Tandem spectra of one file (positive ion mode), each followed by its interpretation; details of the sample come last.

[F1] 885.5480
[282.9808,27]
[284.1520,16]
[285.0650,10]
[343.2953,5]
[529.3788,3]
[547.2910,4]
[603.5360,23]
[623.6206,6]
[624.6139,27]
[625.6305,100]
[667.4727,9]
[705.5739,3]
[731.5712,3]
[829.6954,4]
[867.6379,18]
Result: Ion formula probably C47H82O13P+. This ion alone may not settle the call. Estimated probability 0.52. RT = 2455 s.
Fragment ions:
547.2910 = C30H43O9+
603.5360 = C39H71O4+
667.4727 = C38H68O7P+

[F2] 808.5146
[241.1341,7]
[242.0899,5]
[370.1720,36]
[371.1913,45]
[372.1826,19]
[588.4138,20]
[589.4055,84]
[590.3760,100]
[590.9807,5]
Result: Ion formula probably C48H69N3NaO6+. The selected precursor is its M+2 isotope peak. Estimated probability 0.72. RT = 2459 s

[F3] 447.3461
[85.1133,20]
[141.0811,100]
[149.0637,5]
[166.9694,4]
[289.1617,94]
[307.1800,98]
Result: Ion formula probably C28H47O4+. A better scan would help confirm this. Much of the strong signal is not assigned to this ion. RT = 2464 s

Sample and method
Sample origin: Homo sapiens
Mass spectrometer: LTQ Orbitrap Velos
Preparation in this study: MPLEx chloroform/methanol extraction of cell monolayers; lipid (organic) phase analysed by LC-MS/MS on an LTQ Orbitrap Velos, positive mode, C18 (HSST3) column.
Extract: MPLEx chloroform/methanol, organic phase (lipids)
Method: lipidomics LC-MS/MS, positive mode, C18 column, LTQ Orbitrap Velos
Time: 48 h
Material: cultured lung cells, lipid extract
Strain: Calu-3
Treatment: mock infection
Data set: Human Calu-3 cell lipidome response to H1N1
Keywords: omics, lipidomics, H7N9
